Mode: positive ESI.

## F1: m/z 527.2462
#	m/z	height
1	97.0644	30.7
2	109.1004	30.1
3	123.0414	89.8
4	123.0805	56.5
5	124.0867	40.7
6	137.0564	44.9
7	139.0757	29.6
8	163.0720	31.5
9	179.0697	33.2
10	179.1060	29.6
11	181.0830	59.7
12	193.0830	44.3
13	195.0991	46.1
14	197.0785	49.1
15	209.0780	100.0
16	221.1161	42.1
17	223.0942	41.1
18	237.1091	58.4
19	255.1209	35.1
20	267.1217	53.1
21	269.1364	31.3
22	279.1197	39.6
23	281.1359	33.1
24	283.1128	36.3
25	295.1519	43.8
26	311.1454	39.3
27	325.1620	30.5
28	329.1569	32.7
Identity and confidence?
By mass alone: 124.0867 C6H10N3+, 97.0644 C6H9O+. Elutes at 9.9 min.

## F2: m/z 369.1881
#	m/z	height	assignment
1	95.0854	24.0	C7H11+
2	97.0648	35.8	C6H9O+
3	107.0838	18.7
4	109.0657	30.8	C7H9O+
5	109.1015	23.2	C8H13+
6	111.0427	21.0
7	113.0609	20.9
8	121.0633	24.5
9	123.0403	81.8
10	123.0802	100.0
11	123.1165	21.5	C9H15+
12	135.1171	25.2	C10H15+
13	137.0577	22.4
14	137.0957	25.8
15	165.0528	29.1	C7H10NaO3+
16	179.0693	41.3
17	179.1021	26.0
18	181.0830	50.1
19	183.0624	52.3
20	193.0817	18.9
21	195.0992	27.4
22	197.0796	18.9
23	209.0780	83.3
24	223.0927	31.9
25	237.1084	85.2
26	255.1199	35.6
27	367.1718	34.2
28	369.1883	38.2	C17H30NaO7+ precursor
Annotation?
Ion C17H30NaO7+, likely [M+Na]+ of C17H30O7; structure open. Elutes at 9.9 min.

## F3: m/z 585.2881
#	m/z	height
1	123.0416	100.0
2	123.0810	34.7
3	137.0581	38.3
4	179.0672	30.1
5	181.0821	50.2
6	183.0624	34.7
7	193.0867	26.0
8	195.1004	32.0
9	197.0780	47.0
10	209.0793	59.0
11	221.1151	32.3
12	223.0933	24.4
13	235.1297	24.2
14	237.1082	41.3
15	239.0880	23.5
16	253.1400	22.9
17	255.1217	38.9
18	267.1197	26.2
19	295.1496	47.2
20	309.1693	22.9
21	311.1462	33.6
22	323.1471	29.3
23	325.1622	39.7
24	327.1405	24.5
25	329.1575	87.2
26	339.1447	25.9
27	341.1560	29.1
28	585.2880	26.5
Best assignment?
Unknown. Elutes at 10.0 min.

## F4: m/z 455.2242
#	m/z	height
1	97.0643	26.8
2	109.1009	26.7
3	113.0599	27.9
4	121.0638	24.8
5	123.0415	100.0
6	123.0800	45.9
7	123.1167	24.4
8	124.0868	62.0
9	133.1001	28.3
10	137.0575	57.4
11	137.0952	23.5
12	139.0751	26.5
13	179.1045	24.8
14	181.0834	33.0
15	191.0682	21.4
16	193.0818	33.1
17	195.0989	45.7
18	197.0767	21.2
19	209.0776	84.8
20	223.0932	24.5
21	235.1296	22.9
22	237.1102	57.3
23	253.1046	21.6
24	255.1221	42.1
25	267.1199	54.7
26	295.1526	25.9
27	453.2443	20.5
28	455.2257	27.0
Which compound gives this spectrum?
By mass alone: 124.0868 C6H10N3+, 123.1167 C9H15+, 113.0599 C6H9O2+, 109.1009 C8H13+. Elutes at 10.1 min.

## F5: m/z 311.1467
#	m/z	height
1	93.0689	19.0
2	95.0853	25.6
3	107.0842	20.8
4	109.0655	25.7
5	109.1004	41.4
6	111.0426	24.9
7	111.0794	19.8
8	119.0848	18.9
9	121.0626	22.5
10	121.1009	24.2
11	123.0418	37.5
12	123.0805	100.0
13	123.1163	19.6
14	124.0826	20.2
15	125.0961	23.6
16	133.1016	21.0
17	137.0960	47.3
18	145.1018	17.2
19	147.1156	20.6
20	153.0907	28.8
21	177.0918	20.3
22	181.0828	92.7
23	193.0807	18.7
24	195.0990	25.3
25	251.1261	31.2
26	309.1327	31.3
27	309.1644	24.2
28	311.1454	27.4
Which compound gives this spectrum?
Mass differences fit C2H4O2 to 251.1261. By mass alone: 133.1016 C10H13+, 125.0961 C8H13O+, 123.1163 C9H15+, 95.0853 C7H11+. Elutes at 10.2 min.

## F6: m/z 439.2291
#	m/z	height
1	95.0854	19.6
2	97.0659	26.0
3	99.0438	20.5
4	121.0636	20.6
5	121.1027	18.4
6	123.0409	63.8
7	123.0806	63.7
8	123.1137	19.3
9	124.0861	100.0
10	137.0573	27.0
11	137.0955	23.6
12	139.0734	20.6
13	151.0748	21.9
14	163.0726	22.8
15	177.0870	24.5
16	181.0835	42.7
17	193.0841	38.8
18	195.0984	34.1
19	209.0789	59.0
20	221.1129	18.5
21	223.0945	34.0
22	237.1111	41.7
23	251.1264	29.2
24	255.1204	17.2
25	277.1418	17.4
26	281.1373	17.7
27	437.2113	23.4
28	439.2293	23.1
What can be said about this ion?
By mass alone: 99.0438 C5H7O2+, 95.0854 C7H11+. Elutes at 10.4 min.

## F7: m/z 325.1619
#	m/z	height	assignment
1	95.0851	26.0	C7H11+
2	97.0649	35.3	C6H9O+
3	109.0649	22.6	C7H9O+
4	109.1010	22.4	C8H13+
5	111.0808	27.4	C7H11O+
6	121.0638	22.8
7	121.1008	32.3
8	123.0404	20.8
9	123.0799	100.0
10	123.1169	15.5	C9H15+
11	124.0859	29.2
12	125.0591	26.4	C7H9O2+
13	125.0947	25.7
14	133.1011	19.3	C10H13+ (C5H13NaO6 lost)
15	137.0969	37.2
16	151.1127	17.9
17	159.1175	22.1	C12H15+ (C3H11NaO6 lost)
18	163.1112	17.8	C11H15O+ (C4H11NaO5 lost)
19	179.0677	27.2
20	183.0629	20.6
21	193.0806	20.6
22	195.0982	21.4
23	209.0772	17.5
24	235.1297	20.6
25	265.1021	26.0
26	267.1179	17.0
27	323.1461	35.4
28	325.1603	29.7	C15H26NaO6+ precursor
Identity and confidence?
Best ion formula, uncertain: C15H26NaO6+. Elutes at 10.4 min.

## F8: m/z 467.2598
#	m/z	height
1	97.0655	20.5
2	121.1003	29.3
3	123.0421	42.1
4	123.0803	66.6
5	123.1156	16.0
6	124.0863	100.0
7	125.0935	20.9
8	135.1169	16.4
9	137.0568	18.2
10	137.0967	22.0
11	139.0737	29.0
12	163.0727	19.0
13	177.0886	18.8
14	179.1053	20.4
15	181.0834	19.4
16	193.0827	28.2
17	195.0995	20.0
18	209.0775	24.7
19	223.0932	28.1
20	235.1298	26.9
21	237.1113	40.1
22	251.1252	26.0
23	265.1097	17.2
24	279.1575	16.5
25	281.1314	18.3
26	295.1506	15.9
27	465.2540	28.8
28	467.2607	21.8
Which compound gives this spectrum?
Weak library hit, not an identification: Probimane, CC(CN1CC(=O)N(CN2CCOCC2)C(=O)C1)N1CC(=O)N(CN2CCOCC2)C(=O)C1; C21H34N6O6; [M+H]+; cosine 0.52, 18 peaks. By mass alone: 135.1169 C10H15+. Elutes at 10.5 min.

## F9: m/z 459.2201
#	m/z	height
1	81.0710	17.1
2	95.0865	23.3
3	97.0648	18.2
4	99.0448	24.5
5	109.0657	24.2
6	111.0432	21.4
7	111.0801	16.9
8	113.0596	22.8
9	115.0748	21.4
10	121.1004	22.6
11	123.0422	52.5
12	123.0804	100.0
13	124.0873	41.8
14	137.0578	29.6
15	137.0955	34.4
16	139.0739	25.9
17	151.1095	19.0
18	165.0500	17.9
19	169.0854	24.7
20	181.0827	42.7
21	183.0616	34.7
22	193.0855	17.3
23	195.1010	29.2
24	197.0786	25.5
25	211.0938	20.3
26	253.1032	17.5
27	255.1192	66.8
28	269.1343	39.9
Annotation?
By mass alone: 124.0873 C6H10N3+, 113.0596 C6H9O2+, 111.0801 C7H11O+, 97.0648 C6H9O+. Elutes at 10.6 min.

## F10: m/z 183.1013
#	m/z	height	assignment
1	93.0696	8.8	C7H9+ (C3H6O3 lost)
2	95.0849	17.1	C7H11+ (C3H4O3 lost)
3	105.0711	7.8
4	109.0999	8.3
5	114.9601	5.9
6	116.9718	18.4
7	117.9793	6.4
8	123.0798	100.0
9	124.0848	6.9
10	125.0606	7.5	C7H9O2+ (C3H6O lost)
11	126.9669	9.1
12	155.0883	5.3
13	158.9589	5.7
Which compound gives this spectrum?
Best ion formula, uncertain: C10H15O3+. The call may need more than this one scan. Elutes at 10.6 min.

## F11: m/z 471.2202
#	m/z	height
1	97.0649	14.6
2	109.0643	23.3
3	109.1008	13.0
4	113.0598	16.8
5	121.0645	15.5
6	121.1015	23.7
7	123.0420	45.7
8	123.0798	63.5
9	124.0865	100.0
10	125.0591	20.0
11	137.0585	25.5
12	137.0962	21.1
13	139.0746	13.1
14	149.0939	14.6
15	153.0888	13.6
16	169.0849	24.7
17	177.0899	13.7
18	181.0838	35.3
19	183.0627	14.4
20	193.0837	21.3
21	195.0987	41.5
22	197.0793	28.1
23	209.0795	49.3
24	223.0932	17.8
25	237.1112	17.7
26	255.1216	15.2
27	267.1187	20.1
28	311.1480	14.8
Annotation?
By mass alone: 124.0865 C6H10N3+, 113.0598 C6H9O2+, 109.1008 C8H13+, 97.0649 C6H9O+. Elutes at 10.7 min.

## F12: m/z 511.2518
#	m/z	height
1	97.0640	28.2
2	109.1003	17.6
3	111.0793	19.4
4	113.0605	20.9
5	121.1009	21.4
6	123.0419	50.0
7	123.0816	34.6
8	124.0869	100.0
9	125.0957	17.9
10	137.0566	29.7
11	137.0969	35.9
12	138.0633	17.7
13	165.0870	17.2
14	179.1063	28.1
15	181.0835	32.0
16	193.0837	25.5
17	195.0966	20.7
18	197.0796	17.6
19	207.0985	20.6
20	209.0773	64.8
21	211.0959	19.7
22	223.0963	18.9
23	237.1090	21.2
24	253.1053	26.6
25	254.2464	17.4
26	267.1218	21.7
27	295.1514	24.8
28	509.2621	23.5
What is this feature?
By mass alone: 125.0957 C8H13O+, 124.0869 C6H10N3+. Elutes at 10.8 min.

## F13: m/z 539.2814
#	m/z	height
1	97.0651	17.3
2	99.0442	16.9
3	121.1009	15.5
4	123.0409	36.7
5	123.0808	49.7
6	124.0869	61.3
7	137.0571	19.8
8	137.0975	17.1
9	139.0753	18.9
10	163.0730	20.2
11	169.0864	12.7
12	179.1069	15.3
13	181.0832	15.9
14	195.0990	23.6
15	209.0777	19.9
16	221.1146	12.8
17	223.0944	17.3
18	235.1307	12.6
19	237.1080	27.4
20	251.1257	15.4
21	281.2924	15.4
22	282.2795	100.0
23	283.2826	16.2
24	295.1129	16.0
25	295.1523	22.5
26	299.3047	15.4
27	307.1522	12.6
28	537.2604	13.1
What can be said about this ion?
By mass alone: 169.0864 C9H13O3+, 124.0869 C6H10N3+, 99.0442 C5H7O2+, 97.0651 C6H9O+. Elutes at 10.9 min.

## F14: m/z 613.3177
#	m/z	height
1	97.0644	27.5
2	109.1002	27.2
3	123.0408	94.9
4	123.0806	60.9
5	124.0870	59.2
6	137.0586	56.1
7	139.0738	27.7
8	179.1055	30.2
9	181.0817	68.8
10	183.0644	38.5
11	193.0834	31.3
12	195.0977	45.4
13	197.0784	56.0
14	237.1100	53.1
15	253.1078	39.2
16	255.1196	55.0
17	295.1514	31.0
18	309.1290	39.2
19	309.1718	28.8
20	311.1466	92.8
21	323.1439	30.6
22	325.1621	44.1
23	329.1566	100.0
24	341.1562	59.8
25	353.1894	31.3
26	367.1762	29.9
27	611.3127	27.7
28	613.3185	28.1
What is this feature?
By mass alone: 124.0870 C6H10N3+, 97.0644 C6H9O+. Elutes at 11.0 min.

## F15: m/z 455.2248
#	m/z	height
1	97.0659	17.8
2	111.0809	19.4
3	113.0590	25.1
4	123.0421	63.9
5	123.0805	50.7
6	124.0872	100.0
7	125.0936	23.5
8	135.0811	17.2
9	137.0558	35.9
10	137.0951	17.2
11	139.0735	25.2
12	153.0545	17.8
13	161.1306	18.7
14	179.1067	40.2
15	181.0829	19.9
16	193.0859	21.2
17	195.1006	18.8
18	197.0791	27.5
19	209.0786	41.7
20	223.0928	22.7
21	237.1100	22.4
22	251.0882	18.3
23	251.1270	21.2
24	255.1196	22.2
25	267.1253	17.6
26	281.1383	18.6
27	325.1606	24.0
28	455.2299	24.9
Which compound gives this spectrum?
By mass alone: 153.0545 C8H9O3+, 124.0872 C6H10N3+, 111.0809 C7H11O+. Elutes at 11.2 min.

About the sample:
Acquired on: maXis
Preparation in this study: Plasma extracted with methanol, resuspended in 50% methanol; RP-HPLC C18 column, LC-MS/MS on maXis.
Material: standard mix
Method: RP-HPLC C18, LC-MS/MS, maXis
Run type: standard
Project: HE test - plasma - untargeted MS
